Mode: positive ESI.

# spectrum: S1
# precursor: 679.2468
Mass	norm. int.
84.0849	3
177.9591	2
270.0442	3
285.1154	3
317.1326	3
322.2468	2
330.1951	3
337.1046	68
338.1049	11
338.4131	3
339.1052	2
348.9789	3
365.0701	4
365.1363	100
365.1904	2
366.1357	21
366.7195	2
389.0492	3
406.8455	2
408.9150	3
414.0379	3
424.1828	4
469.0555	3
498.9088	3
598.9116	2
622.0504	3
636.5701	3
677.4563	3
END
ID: Ranked ion formulas (unconfirmed): C33H40N2NaO12+ (71% of fragment height). RT 318 s.

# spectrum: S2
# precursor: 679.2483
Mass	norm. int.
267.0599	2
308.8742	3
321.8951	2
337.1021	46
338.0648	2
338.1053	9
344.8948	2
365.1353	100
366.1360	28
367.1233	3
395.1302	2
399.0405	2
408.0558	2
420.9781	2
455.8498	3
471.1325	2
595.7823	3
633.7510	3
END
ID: Ranked ion formulas (unconfirmed): C33H40N2NaO12+ (77% of fragment height). RT 329 s.

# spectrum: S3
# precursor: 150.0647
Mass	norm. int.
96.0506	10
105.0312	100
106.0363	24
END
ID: Likely formula C7H7N3O ([M+H]+, ion C7H8N3O+). RT 294 s.
Peak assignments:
105.0312: C5H3N3+•

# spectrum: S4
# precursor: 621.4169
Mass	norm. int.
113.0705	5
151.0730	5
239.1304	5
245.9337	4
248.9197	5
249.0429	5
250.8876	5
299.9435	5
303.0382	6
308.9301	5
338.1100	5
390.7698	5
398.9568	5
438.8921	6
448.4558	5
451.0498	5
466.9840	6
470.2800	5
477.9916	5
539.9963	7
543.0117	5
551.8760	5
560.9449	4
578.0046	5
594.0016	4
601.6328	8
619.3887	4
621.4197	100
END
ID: Composition C30H62NaO11+; not identified further. Another ion of the same compound would help confirm this. RT 293 s.

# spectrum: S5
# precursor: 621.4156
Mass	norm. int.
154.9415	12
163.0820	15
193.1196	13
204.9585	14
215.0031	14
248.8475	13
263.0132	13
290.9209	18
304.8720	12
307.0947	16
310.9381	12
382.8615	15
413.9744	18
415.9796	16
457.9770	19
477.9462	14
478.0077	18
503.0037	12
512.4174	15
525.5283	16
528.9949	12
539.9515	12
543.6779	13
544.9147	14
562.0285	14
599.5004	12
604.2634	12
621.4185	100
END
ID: Tentative composition C30H62NaO11+. Another ion of the same compound would help confirm this. Some main peaks are unassigned, so the spectrum may be mixed. RT 296 s.

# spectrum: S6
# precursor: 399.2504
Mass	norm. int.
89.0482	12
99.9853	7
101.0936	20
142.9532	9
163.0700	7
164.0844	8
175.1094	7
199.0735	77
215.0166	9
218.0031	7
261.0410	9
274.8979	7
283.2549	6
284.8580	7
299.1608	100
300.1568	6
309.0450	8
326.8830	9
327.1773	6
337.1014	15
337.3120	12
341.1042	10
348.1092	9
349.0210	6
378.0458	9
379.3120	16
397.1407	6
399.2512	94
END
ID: Tentatively Tri(butoxyethyl)phosphate, CCCCOCCOP(=O)(OCCOCCCC)OCCOCCCC or a related isomer (C18H39O7P, [M+H]+). RT 361 s.
Peak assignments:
199.0735: C6H16O5P+
299.1608: C12H28O6P+ (C6H12O lost)
399.2512: C18H40O7P+ (precursor)
Possible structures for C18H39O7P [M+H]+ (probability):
Tri(butoxyethyl)phosphate, CCCCOCCOP(=O)(OCCOCCCC)OCCOCCCC: 62%
tris[1-(2-methylpropoxy)ethyl] phosphate, CC(C)COC(C)OP(=O)(OC(C)OCC(C)C)OC(C)OCC(C)C: 9%
not listed: 29%

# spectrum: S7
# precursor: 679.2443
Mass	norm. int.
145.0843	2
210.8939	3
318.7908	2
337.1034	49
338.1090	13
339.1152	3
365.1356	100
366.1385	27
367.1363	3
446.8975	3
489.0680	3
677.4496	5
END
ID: Unknown. RT 321 s.

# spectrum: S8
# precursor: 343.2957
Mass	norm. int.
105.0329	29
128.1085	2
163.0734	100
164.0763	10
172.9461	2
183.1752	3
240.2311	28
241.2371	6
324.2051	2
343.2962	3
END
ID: Composition C19H39N2O3+; not identified further. A better scan would help confirm this. Some main peaks are unassigned, so the spectrum may be mixed. RT 269 s.

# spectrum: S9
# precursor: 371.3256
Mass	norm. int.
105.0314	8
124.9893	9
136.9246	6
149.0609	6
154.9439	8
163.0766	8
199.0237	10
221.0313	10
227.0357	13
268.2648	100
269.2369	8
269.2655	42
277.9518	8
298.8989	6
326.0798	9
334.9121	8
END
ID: Tentative composition C21H43N2O3+. A better scan would help confirm this. RT 307 s.

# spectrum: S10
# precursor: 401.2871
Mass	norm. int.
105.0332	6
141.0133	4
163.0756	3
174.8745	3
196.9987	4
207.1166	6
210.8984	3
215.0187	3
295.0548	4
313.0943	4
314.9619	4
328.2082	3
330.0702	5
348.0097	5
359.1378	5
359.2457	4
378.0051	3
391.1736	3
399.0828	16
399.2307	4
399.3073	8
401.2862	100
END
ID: Composition C20H42NaO6+; not identified further. Another ion of the same compound would help confirm this. RT 335 s.

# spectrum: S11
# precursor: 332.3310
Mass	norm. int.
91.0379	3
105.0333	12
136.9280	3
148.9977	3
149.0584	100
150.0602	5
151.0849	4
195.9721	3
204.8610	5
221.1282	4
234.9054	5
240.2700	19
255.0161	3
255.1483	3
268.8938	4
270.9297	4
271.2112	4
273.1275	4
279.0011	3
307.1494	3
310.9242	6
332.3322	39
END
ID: Composition C23H42N+; not identified further. A better scan would help confirm this. Some main peaks are unassigned, so the spectrum may be mixed. RT 379 s.

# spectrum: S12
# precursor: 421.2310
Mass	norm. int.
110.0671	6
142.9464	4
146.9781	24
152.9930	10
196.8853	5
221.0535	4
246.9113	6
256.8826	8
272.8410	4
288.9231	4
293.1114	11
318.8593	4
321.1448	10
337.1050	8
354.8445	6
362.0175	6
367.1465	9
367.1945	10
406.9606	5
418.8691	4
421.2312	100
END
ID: Tentative composition C18H39NaO7P+. RT 361 s.

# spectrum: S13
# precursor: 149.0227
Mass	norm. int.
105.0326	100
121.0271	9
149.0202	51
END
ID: Composition C8H5O3+; not identified further. A better scan would help confirm this. RT 370 s.
Peak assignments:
105.0326: C7H5O+ (CO2 lost)

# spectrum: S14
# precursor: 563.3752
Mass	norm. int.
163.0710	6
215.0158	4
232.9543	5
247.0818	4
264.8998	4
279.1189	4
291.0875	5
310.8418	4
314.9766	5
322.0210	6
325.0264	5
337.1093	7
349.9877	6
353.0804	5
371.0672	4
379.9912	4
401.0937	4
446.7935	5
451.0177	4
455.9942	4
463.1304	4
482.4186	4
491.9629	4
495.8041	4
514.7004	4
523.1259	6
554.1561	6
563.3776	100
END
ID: Tentative composition C27H56NaO10+. Another ion of the same compound would help confirm this. RT 274 s.

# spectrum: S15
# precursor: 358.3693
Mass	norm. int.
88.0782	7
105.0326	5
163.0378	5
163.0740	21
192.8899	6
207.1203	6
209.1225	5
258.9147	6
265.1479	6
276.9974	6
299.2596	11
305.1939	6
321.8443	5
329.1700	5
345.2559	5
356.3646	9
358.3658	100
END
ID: Composition C22H48NO2+; not identified further. A better scan would help confirm this. RT 386 s.

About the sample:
MS platform: maXis
Run type: blank
Study: Danone fermentation study
MassIVE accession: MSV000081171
